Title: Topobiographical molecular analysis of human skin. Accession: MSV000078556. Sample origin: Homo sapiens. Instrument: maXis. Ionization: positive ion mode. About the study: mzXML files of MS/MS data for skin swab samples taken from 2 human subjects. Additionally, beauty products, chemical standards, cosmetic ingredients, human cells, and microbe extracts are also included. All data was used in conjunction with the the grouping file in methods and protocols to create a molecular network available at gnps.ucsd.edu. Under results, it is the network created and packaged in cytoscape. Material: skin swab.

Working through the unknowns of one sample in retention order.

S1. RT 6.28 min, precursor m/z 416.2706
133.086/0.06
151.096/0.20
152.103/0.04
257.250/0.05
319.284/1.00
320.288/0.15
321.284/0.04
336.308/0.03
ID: Likely 2-[2-(2-dodecoxyethoxy)ethoxy]ethyl hydrogen sulfate, CCCCCCCCCCCCOCCOCCOCCOS(=O)(=O)O or a close isomer (C18H38O7S, [M+NH4]+).
Chance of each structure for C18H38O7S [M+NH4]+: 2-[2-(2-dodecoxyethoxy)ethoxy]ethyl hydrogen sulfate, CCCCCCCCCCCCOCCOCCOCCOS(=O)(=O)O (74%) | something else (26%)
Peaks: 133.086 = C6H13O3+ | 151.096 = C6H15O4+ | 319.284 = C18H39O4+ (loss of H3NO3S)

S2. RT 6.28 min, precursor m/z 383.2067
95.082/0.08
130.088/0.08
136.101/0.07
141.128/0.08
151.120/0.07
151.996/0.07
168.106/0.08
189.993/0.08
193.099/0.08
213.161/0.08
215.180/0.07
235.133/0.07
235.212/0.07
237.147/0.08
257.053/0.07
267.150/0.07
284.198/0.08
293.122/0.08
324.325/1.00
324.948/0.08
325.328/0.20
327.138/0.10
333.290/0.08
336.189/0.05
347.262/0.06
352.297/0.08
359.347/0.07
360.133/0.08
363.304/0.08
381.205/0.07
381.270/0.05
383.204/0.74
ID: Ion formula probably C18H32NaO7+. Another ion of the same compound would help confirm this. Much of the strong signal is not assigned to this ion.

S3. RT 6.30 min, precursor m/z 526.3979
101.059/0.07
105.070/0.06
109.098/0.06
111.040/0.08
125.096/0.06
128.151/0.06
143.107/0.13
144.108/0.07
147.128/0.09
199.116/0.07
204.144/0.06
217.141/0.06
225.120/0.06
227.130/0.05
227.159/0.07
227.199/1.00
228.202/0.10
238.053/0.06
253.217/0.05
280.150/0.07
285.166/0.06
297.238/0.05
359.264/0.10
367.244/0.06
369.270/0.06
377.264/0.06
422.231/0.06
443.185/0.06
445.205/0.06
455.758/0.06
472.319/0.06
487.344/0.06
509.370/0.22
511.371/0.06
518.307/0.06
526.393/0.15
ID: [M+NH4]+ of C26H52O9; a weak lead is CCCCCCCCCCCC(=O)OCCOCCOCCOCCOCCOCCOCCO or something close to it. A better scan would help confirm this.
Chance of each structure for C26H52O9 [M+NH4]+: CCCCCCCCCCCC(=O)OCCOCCOCCOCCOCCOCCOCCO (64%) | something else (36%)
Peaks: 101.059 = C5H9O2+ | 105.070 = C8H9+ | 125.096 = C8H13O+ | 143.107 = C8H15O2+ | 217.141 = C11H21O4+ | 227.199 = C14H27O2+ | 253.217 = C16H29O2+ | 285.166 = C15H25O5+ | 509.370 = C26H53O9+ (loss of NH3) | 526.393 = precursor

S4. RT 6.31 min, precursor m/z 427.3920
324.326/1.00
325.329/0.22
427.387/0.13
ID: [M+H]+ of C25H50N2O3; a weak lead is carboxymethyl-dimethyl-[3-(octadecanoylamino)propyl]azanium, CCCCCCCCCCCCCCCCCC(=O)NCCC[N+](C)(C)CC(=O)[O-] or something close to it.
Chance of each structure for C25H50N2O3 [M+H]+: carboxymethyl-dimethyl-[3-(octadecanoylamino)propyl]azanium, CCCCCCCCCCCCCCCCCC(=O)NCCC[N+](C)(C)CC(=O)[O-] (69%) | CC(C)CCCCCCCCCCCCCCC(=O)NCCC[N+](C)(C)CC(=O)[O-] (6%) | something else (25%)
Peaks: 324.326 = C21H42NO+ (loss of C4H9NO2) | 427.387 = precursor

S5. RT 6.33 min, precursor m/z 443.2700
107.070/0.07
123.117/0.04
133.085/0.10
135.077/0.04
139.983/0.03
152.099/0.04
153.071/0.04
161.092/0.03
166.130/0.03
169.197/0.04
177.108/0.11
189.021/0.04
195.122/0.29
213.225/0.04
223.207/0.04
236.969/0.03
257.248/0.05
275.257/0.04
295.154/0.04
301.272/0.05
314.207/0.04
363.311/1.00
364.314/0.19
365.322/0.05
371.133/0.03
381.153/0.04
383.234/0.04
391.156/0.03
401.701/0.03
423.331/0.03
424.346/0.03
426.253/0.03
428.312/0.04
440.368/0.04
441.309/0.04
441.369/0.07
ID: Likely CCCCCCCCCCCCOCCOCCOCCOCCOS(=O)(=O)O or a close isomer (C20H42O8S, [M+H]+). Class: Organic sulfuric acids and derivatives.
Chance of each structure for C20H42O8S [M+H]+: CCCCCCCCCCCCOCCOCCOCCOCCOS(=O)(=O)O (70%) | something else (30%)
Peaks: 107.070 = C4H11O3+ | 133.085 = C6H13O3+ | 153.071 = C9H13S+ | 195.122 = C8H19O5+ | 257.248 = C16H33O2+ (loss of C4H10O6S) | 275.257 = C16H35O3+ (loss of C4H8O5S) | 301.272 = C18H37O3+ (loss of C2H6O5S) | 363.311 = C20H43O5+ (loss of SO3)

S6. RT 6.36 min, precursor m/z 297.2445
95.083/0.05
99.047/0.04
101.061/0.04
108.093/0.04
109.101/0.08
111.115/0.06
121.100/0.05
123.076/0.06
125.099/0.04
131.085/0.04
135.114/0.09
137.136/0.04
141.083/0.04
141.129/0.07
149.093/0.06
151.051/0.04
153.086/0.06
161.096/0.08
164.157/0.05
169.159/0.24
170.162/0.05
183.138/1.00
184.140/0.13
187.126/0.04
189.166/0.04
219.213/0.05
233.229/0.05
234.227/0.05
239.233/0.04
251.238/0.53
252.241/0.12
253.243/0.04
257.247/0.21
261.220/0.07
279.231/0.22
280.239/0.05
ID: C18H33O3+; most likely C18H32O3 as [M+H]+. No structure assigned.
Peaks: 109.101 = C8H13+ (loss of C10H20O3) | 111.115 = C8H15+ (loss of C10H18O3) | 121.100 = C9H13+ (loss of C9H20O3) | 135.114 = C10H15+ (loss of C8H18O3) | 161.096 = C11H13O+ (loss of C7H20O2) | 169.159 = C11H21O+ (loss of C7H12O2) | 183.138 = C11H19O2+ (loss of C7H14O) | 239.233 = C16H31O+ (loss of C2H2O2) | 251.238 = C17H31O+ (loss of CH2O2) | 261.220 = C18H29O+ (loss of 2 H2O) | 279.231 = C18H31O2+ (loss of H2O)

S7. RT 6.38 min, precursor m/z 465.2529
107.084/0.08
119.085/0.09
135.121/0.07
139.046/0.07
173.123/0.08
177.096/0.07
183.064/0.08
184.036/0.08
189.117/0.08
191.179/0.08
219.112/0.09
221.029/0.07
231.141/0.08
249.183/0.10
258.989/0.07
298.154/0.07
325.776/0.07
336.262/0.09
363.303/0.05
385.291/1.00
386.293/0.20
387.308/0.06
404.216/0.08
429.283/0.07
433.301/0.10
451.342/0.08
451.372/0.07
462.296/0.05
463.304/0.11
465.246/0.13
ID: [M+Na]+ of C20H42O8S; a weak lead is CCCCCCCCCCCCOCCOCCOCCOCCOS(=O)(=O)O or something close to it. A better scan would help confirm this.
Chance of each structure for C20H42O8S [M+Na]+: CCCCCCCCCCCCOCCOCCOCCOCCOS(=O)(=O)O (54%) | something else (46%)
Peaks: 119.085 = C9H11+ | 191.179 = C14H23+ | 231.141 = C12H23O2S+ | 385.291 = C20H42NaO5+ (loss of SO3) | 465.246 = precursor

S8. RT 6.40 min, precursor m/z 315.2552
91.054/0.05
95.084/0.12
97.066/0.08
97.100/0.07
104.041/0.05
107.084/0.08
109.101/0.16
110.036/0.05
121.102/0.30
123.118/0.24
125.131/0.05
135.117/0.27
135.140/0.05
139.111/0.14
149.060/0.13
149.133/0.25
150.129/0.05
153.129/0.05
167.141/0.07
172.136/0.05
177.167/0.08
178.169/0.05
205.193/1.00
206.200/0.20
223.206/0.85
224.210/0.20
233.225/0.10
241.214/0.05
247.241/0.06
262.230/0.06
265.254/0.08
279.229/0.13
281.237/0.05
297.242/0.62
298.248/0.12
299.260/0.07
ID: C18H35O4+; most likely C18H34O4 as [M+H]+. No structure assigned. Class: Glycerolipids.
Peaks: 91.054 = C7H7+ | 95.084 = C7H11+ | 97.066 = C6H9O+ | 97.100 = C7H13+ | 107.084 = C8H11+ | 109.101 = C8H13+ | 121.102 = C9H13+ (loss of C9H22O4) | 123.118 = C9H15+ (loss of C9H20O4) | 125.131 = C9H17+ (loss of C9H18O4) | 135.117 = C10H15+ (loss of C8H20O4) | 139.111 = C9H15O+ (loss of C9H20O3) | 149.133 = C11H17+ (loss of C7H18O4) | 167.141 = C11H19O+ (loss of C7H16O3) | 205.193 = C15H25+ (loss of C3H10O4) | 223.206 = C15H27O+ (loss of C3H8O3) | 233.225 = C17H29+ (loss of CH6O4) | 241.214 = C15H29O2+ (loss of C3H6O2) | 279.229 = C18H31O2+ (loss of 2 H2O) | 297.242 = C18H33O3+ (loss of H2O)

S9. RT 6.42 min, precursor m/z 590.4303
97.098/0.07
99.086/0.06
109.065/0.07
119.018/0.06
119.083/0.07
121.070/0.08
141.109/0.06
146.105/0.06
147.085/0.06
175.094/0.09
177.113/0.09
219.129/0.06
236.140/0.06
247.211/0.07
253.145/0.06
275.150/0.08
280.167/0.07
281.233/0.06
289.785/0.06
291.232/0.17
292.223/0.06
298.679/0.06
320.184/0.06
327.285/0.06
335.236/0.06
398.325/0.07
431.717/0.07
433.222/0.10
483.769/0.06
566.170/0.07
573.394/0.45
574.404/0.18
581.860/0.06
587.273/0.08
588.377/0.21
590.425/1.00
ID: C31H60NO9+; most likely C31H56O9 as [M+NH4]+. No structure assigned. A better scan would help confirm this.
Chance of each structure for C31H56O9 [M+NH4]+: CCCCCCCCCc1ccc(OCCOCCOCCOCCOCCOCCOCCOCCO)cc1 (42%) | CCCCCCC(C)(C)c1ccc(OCCOCCOCCOCCOCCOCCOCCOCCO)cc1 (3%) | something else (55%)
Peaks: 109.065 = C7H9O+ | 175.094 = C8H15O4+ | 236.140 = C17H18N+ | 280.167 = C19H22NO+ | 291.232 = C19H31O2+ | 320.184 = C18H26NO4+ | 327.285 = C20H39O3+ | 398.325 = C23H44NO4+ (loss of C8H16O5) | 573.394 = C31H57O9+ (loss of NH3) | 590.425 = precursor

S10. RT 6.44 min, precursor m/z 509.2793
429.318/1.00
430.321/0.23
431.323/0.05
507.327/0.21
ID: C22H46NaO9S+; most likely C22H46O9S as [M+Na]+. No structure assigned. A better scan would help confirm this.
Chance of each structure for C22H46O9S [M+Na]+: C12-alkyl-5-ethoxy-sulfate, CCCCCCCCCCCCOCCOCCOCCOCCOCCOS(=O)(=O)O (47%) | something else (53%)
Peaks: 429.318 = C22H46NaO6+ (loss of SO3)

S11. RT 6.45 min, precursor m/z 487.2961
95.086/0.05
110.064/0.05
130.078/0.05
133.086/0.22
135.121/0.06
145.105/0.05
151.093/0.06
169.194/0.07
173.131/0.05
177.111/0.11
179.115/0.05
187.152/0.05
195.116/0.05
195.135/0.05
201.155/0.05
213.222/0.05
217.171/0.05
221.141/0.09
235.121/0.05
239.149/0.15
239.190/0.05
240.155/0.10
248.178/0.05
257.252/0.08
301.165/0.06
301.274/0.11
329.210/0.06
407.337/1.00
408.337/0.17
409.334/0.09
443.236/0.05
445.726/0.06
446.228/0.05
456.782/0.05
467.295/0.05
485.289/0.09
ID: [M+H]+ of C22H46O9S; a weak lead is C12-alkyl-5-ethoxy-sulfate, CCCCCCCCCCCCOCCOCCOCCOCCOCCOS(=O)(=O)O or something close to it. Class: Organic sulfuric acids and derivatives. A better scan would help confirm this.
Chance of each structure for C22H46O9S [M+H]+: C12-alkyl-5-ethoxy-sulfate, CCCCCCCCCCCCOCCOCCOCCOCCOCCOS(=O)(=O)O (68%) | something else (32%)
Peaks: 95.086 = C7H11+ | 133.086 = C6H13O3+ | 145.105 = C8H17S+ | 169.194 = C12H25+ | 173.131 = C13H17+ | 177.111 = C8H17O4+ | 187.152 = C11H23S+ | 195.116 = C15H15+ | 195.135 = C12H19O2+ | 213.222 = C14H29O+ | 239.149 = C10H23O6+ | 301.274 = C18H37O3+ (loss of C4H10O6S) | 407.337 = C22H47O6+ (loss of SO3)

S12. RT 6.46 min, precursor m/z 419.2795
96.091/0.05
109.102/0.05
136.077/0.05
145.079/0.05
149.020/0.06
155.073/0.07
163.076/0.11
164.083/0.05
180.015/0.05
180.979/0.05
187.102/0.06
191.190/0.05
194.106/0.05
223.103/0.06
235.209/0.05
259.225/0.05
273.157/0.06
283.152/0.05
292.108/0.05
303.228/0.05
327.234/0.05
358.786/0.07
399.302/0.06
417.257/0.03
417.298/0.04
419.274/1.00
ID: Ion formula probably C23H40NaO5+. Another ion of the same compound would help confirm this.

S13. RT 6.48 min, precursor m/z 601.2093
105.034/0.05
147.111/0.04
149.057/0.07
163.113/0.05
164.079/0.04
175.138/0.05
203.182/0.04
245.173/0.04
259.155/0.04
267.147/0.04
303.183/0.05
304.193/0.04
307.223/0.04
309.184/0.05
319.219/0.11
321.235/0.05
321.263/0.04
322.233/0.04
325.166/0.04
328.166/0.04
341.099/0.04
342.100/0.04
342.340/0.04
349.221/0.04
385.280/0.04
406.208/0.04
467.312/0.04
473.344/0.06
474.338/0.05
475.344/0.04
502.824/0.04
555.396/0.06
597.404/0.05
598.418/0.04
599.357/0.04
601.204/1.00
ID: Ion formula probably C32H34NaO10+. Another ion of the same compound would help confirm this.

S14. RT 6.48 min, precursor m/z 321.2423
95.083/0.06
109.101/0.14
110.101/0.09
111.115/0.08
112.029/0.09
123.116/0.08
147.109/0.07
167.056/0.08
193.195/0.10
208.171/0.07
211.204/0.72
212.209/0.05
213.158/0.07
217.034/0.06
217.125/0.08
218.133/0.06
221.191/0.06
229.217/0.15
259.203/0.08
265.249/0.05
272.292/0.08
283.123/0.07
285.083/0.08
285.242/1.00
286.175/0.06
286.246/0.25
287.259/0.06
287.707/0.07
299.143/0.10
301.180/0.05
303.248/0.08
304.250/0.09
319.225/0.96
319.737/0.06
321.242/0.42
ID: Ion formula probably C20H33O3+.

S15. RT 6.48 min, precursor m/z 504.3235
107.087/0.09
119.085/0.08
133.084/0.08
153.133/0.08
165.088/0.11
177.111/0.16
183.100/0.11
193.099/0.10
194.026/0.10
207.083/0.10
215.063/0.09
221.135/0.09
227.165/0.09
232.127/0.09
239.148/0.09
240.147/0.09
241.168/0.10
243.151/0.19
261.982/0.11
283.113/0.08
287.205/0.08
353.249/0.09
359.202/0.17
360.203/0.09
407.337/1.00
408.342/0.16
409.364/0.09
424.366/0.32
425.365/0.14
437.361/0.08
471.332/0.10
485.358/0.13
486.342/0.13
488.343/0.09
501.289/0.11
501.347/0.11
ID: Ion formula probably C22H50NO9S+. A better scan would help confirm this.

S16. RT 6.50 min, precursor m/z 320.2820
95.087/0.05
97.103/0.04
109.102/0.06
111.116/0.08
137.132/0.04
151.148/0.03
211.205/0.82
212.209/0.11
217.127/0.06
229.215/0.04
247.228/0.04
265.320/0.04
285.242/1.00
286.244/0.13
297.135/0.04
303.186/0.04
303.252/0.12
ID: Probably MG 14:0, C17H34O4, as [M+NH4]+.
Peaks: 109.102 = C8H13+ | 111.116 = C8H15+ | 211.205 = C14H27O+ (loss of C3H11NO3) | 229.215 = C14H29O2+ (loss of C3H9NO2) | 285.242 = C17H33O3+ (loss of H2O + NH3) | 303.252 = C17H35O4+ (loss of NH3)
